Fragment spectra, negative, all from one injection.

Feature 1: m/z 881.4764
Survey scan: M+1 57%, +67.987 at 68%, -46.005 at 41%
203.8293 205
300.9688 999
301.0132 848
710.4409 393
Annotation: Tentative composition C44H73F3O12P-. Another ion of the same compound would help confirm this. Eluted at 7.6 min. Collision energy 40.

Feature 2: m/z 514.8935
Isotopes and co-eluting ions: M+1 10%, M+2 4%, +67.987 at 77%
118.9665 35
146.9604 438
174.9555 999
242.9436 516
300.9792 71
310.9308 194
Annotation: Reads as inorganic or metal-containing ion. This scan alone may not settle the call. Eluted at 7.7 min. Collision energy 40.

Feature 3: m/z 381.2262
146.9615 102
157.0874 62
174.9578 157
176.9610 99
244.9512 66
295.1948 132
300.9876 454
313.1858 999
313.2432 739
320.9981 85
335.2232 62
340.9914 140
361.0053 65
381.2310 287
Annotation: Tentative composition C19H34NaO6-. Another ion of the same compound would help confirm this. Much of the strong signal is not assigned to this ion. The spectrum may be mixed. Eluted at 7.6 min. Collision energy 40.

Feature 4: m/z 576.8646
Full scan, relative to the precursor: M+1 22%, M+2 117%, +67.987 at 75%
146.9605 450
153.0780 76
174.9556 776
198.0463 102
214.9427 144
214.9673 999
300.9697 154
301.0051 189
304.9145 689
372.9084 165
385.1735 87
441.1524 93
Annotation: Reads as inorganic or metal-containing ion. Eluted at 7.6 min. Collision energy 40.

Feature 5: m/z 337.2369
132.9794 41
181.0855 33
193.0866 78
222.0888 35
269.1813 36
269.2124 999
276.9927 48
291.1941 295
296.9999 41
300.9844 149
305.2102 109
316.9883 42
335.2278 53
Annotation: Tentative composition C18H34NaO4-. Another ion of the same compound would help confirm this. The spectrum may be mixed. Eluted at 7.7 min. Collision energy 40.

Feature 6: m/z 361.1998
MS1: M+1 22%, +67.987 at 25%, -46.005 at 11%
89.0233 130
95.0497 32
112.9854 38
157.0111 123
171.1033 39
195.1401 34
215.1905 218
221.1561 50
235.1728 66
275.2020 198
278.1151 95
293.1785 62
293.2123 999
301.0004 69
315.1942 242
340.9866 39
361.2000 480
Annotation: Tentative composition C19H30NaO5-. Another ion of the same compound would help confirm this. Eluted at 7.6 min. Collision energy 40.

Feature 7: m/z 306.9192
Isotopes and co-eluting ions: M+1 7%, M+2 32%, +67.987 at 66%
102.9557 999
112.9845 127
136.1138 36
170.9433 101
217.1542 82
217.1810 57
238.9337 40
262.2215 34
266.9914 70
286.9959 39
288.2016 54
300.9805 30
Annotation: Likely salt cluster ion: C4H4O8ClNa4-. This scan alone may not settle the call. Eluted at 7.6 min. Collision energy 40.

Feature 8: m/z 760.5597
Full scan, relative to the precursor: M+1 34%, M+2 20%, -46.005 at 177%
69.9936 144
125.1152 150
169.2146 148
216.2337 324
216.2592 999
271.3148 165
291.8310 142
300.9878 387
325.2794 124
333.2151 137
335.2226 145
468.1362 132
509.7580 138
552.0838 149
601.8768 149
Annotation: Tentative composition C41H78NO11-. Another ion of the same compound would help confirm this. Much of the strong signal is not assigned to this ion. Eluted at 7.7 min. Collision energy 40.

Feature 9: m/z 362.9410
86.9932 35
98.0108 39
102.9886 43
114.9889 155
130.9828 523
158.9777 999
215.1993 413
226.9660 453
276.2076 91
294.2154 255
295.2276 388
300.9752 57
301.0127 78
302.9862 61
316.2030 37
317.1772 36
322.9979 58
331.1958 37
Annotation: Reads as inorganic or metal-containing ion. The spectrum may be mixed. Eluted at 7.6 min. Collision energy 40.

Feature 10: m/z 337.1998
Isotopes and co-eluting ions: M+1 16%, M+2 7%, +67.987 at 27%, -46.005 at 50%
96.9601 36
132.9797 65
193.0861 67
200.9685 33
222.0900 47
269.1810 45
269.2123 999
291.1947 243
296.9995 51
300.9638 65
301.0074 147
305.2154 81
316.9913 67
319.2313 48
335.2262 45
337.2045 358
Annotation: Tentative composition C17H30NaO5-. Another ion of the same compound would help confirm this. Eluted at 7.7 min. Collision energy 40.

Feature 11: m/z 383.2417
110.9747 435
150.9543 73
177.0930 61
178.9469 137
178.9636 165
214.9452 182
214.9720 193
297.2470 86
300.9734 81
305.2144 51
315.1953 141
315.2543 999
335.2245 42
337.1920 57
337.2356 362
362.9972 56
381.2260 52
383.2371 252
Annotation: Tentative composition C19H36NaO6-. Another ion of the same compound would help confirm this. The spectrum may be mixed. Eluted at 7.6 min. Collision energy 40.

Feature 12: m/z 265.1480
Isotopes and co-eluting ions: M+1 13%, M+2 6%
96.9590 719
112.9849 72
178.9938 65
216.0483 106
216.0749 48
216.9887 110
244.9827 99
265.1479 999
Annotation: Candidate ion formulas, none certain: C12H25O4S- 0.41. Eluted at 7.7 min. Collision energy 40.

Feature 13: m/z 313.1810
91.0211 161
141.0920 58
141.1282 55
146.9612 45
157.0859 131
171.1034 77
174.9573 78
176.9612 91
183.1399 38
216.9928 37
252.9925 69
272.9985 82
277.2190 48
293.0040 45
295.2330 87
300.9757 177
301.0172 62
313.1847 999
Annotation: No annotation. The spectrum may be mixed. Eluted at 7.6 min. Collision energy 40.

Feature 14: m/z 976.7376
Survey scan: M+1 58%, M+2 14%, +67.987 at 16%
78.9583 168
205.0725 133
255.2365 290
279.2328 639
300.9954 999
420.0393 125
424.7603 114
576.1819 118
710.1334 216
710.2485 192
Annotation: Tentative composition C57H103NO9P-. This scan alone may not settle the call. Eluted at 7.6 min. Collision energy 40.

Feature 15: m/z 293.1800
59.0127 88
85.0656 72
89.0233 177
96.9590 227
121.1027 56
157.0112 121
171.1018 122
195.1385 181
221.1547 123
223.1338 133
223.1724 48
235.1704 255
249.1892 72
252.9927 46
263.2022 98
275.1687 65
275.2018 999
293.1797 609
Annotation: Unassigned. The spectrum may be mixed. Eluted at 7.6 min. Collision energy 40.

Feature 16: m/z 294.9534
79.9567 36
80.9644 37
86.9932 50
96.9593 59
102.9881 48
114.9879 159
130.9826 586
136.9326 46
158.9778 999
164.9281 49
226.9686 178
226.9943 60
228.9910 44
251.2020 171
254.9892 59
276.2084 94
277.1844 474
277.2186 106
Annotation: Reads as inorganic or metal-containing ion. The spectrum may be mixed. Eluted at 7.7 min. Collision energy 40.

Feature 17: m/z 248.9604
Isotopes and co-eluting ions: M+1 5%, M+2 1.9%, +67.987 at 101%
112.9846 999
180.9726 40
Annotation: Likely salt cluster ion: C4O4F6Na-. Eluted at 7.7 min. Collision energy 40.

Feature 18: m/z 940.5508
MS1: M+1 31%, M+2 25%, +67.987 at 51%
141.1274 89 C9H17O-
214.9592 999 C3H4O9P-
300.9965 305
654.3781 82
Annotation: Tentative composition C47H82F3NO12P-. Another ion of the same compound would help confirm this. Eluted at 7.6 min. Collision energy 40.

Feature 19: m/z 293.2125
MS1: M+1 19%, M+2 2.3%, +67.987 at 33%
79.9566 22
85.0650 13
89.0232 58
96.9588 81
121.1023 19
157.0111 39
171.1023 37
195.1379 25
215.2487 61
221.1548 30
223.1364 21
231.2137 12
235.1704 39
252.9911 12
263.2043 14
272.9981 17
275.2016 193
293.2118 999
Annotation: Composition C18H29O3-; not identified further. Eluted at 7.7 min. Collision energy 40.

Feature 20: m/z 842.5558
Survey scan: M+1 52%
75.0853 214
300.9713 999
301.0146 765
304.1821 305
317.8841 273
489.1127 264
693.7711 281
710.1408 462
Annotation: Tentative composition C45H81NO11P-. Eluted at 7.7 min. Collision energy 40.

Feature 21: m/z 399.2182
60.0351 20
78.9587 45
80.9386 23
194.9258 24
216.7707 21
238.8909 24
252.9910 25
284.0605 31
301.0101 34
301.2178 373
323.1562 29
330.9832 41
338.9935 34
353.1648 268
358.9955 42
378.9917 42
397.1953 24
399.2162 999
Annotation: Tentative composition C24H31O5-. Another ion of the same compound would help confirm this. The spectrum may be mixed. Eluted at 7.7 min. Collision energy 40.

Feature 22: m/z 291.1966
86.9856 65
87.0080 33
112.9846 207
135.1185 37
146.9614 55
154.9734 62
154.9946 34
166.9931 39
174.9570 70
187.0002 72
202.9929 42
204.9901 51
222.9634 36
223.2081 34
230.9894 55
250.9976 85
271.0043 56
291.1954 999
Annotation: Tentative composition C18H27O3-. This scan alone may not settle the call. The spectrum may be mixed. Eluted at 7.7 min. Collision energy 40.

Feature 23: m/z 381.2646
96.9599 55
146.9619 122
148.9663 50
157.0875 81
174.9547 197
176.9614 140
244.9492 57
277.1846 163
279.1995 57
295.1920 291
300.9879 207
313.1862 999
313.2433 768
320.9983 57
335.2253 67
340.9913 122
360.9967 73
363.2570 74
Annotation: Tentative composition C22H37O5-. This scan alone may not settle the call. Much of the strong signal is not assigned to this ion. The spectrum may be mixed. Eluted at 7.6 min. Collision energy 40.

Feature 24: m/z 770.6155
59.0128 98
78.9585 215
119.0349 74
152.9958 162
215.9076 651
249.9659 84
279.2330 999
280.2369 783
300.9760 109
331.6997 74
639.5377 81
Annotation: Tentative composition C44H84NO9-. This scan alone may not settle the call. Much of the strong signal is not assigned to this ion. The spectrum may be mixed. Eluted at 7.7 min. Collision energy 40.

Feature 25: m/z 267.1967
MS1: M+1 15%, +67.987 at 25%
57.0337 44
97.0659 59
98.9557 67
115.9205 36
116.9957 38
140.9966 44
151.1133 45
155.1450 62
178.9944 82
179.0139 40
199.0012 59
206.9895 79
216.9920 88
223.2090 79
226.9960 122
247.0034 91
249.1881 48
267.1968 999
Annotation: No annotation. Eluted at 7.6 min. Collision energy 40.

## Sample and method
Source: Triticum aestivum
Instrument: Thermo Q Exactive HF-X Orbitrap
Material: grain
Method: negative polarity, C18
Extract: 80% methanol
Strain: Zhoumai 22
This injection: cultivar: ZM22; sample source: wheat grains
Title: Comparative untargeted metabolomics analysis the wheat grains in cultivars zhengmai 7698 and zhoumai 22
